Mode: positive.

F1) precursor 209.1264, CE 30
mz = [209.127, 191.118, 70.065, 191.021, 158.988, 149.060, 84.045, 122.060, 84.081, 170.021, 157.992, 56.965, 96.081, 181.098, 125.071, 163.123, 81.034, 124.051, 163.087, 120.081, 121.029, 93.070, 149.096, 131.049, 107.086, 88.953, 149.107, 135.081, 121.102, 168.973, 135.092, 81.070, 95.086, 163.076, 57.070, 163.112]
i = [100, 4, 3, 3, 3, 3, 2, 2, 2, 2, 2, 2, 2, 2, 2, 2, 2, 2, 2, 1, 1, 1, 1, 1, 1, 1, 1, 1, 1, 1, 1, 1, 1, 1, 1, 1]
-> Low-mass fragments fit 84.081 C5H10N+, 84.045 C4H6NO+, 70.065 C4H8N+.

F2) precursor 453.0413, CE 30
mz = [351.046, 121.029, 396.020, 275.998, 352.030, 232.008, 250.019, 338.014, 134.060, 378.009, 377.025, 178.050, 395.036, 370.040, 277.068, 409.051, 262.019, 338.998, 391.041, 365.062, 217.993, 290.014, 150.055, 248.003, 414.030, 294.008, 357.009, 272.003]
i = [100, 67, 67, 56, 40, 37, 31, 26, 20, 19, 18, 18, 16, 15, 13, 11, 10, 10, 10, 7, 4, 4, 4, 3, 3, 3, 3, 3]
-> Neutral losses: CO2 to 409.051, C2H5NO2 to 378.009. Ranked ion formulas (unconfirmed): C17H13N2O13+ 0.73. If right, neutral C17H12N2O13, [M+H]+. Under C17H13N2O13+: fragments: 396.020 C15H10NO12+, 351.046 C14H11N2O9+, 121.029 C7H5O2+.

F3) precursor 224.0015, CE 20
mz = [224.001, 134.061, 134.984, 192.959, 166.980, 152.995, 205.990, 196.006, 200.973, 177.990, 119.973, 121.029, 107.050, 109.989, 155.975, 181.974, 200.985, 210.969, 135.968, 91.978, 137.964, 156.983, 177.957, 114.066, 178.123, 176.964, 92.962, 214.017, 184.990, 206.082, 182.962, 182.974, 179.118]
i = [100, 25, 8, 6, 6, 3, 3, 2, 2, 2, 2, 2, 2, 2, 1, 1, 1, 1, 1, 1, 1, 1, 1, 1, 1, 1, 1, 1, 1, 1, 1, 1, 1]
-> Neutral losses: H2O to 205.990, CH5N to 192.959.

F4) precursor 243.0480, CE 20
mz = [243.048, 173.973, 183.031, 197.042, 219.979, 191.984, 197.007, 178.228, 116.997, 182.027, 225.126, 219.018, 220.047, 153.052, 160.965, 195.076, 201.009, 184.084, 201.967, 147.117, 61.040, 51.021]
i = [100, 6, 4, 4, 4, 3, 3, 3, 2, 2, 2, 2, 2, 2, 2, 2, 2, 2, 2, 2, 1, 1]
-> Neutral losses: CH2O2 to 197.042, C2H6O to 197.007.

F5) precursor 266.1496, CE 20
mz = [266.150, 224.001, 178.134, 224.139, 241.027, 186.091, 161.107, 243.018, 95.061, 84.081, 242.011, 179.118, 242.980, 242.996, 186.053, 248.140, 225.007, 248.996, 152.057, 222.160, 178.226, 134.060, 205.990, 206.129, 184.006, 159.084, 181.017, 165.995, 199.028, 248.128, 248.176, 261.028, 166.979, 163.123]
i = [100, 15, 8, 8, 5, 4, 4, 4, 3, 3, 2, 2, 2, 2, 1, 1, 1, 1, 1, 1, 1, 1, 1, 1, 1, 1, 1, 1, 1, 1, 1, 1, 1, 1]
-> Neutral losses: C2H2O to 224.139. Low-mass fragments fit 161.107 C10H13N2+, 95.061 C5H7N2+, 84.081 C5H10N+.

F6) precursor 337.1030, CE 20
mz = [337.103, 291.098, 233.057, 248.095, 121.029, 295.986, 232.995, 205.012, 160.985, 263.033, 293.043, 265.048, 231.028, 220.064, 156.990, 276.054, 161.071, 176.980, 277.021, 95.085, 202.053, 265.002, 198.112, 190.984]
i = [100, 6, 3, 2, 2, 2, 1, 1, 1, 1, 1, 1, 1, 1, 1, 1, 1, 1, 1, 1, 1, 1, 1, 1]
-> Neutral losses: CH2O2 to 291.098, C6H8O6 to 161.071. Low-mass fragments fit 161.071 C9H9N2O+, 95.085 C7H11+.

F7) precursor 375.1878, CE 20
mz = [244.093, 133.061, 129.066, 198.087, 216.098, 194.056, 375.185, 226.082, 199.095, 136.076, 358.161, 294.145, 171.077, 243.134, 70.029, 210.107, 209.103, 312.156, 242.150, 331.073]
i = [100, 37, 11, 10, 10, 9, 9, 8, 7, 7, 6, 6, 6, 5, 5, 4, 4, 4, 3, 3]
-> Low-mass fragments fit 171.077 C7H11N2O3+, 136.076 C8H10NO+, 129.066 C5H9N2O2+.

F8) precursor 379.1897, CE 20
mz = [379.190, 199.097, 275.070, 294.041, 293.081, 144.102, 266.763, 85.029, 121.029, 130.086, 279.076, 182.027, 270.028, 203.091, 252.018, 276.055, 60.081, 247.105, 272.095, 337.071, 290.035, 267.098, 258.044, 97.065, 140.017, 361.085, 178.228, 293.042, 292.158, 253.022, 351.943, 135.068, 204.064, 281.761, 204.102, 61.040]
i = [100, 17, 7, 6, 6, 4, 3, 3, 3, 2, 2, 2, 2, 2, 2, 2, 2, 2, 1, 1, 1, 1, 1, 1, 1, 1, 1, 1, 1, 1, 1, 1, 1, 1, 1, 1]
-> Low-mass fragments fit 144.102 C7H14NO2+, 130.086 C6H12NO2+, 85.029 C4H5O2+.

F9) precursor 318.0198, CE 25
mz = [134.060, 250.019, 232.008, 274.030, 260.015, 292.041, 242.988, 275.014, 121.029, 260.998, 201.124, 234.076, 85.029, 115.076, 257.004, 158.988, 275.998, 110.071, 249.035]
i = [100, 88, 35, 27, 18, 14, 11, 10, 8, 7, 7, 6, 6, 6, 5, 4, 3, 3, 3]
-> Neutral losses: HNCO to 275.014, CO2 to 274.030, C2H5NO2 to 242.988. Low-mass fragments fit 115.076 C6H11O2+, 85.029 C4H5O2+. Ranked ion formulas (unconfirmed): C14H10ClN3O2P+ 0.17.

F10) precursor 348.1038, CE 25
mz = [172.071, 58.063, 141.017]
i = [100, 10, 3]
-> Neutral losses: C6H8O6 to 172.071. Tentative composition C12H18N3O9+.

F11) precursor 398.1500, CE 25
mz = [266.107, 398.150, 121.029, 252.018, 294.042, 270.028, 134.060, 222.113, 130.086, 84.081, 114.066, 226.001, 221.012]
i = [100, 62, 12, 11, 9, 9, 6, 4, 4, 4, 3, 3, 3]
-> Neutral losses: C5H8O4 to 266.107. Peaks explained: 266.107 C11H16N5OS+, 121.029 C7H5O2+. Tentatively 2-Methylthioribosyl-trans-zeatin, CSc1nc(NCC=C(C)CO)c2ncn(C3OC(CO)C(O)C3O)c2n1 or a related isomer (C16H23N5O5S, [M+H]+). (p = 0.51).
Chance of each structure for C16H23N5O5S [M+H]+: 2-Methylthioribosyl-trans-zeatin, CSc1nc(NCC=C(C)CO)c2ncn(C3OC(CO)C(O)C3O)c2n1 (0.39); none of these (0.61)

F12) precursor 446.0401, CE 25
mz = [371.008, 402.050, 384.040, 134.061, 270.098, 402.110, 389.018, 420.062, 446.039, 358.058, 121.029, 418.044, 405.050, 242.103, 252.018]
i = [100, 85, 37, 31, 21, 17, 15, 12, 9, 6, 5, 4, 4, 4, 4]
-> Neutral losses: CO2 to 402.050, C2H5NO2 to 371.008.

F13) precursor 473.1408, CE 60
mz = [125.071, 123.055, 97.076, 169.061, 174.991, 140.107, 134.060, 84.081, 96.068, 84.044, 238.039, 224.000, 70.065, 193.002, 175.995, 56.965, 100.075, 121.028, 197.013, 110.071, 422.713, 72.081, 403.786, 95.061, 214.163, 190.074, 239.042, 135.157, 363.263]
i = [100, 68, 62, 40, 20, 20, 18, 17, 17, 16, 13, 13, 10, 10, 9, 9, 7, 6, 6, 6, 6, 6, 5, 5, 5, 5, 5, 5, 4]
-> Low-mass fragments fit 125.071 C6H9N2O+, 123.055 C6H7N2O+, 97.076 C5H9N2+.

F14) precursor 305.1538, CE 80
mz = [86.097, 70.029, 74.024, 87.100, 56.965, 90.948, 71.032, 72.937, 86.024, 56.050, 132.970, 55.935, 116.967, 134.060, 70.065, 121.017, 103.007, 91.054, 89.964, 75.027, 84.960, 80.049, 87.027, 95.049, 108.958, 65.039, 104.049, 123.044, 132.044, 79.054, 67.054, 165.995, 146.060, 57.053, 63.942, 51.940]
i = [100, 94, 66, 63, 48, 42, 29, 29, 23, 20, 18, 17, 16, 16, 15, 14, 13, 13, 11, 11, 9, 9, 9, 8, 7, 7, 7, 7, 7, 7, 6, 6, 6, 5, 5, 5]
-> Low-mass fragments fit 86.097 C5H12N+, 74.024 C2H4NO2+, 70.029 C3H4NO+.

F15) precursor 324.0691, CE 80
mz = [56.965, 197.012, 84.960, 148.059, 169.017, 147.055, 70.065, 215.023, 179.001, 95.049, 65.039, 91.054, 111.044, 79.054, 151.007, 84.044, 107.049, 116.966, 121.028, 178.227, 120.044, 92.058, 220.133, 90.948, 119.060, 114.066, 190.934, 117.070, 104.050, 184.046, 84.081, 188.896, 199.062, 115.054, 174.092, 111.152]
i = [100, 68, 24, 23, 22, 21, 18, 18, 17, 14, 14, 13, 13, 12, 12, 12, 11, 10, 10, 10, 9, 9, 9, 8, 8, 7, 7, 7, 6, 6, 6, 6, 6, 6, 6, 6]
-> Probably not a sample metabolite as such: calcium adduct ion, CaC12H18N3O3S+. (p = 0.53).

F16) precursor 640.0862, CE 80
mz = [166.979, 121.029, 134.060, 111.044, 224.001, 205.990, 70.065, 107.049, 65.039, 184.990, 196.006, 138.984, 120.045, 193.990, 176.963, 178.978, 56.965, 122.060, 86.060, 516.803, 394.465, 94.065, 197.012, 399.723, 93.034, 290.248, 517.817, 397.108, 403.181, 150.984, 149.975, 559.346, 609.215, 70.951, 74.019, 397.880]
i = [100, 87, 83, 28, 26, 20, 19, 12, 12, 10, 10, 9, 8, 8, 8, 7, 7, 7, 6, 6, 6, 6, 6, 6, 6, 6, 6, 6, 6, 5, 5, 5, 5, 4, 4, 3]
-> Low-mass fragments fit 111.044 C6H7O2+, 107.049 C7H7O+, 70.065 C4H8N+.

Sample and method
Study organism: Homo sapiens
Study: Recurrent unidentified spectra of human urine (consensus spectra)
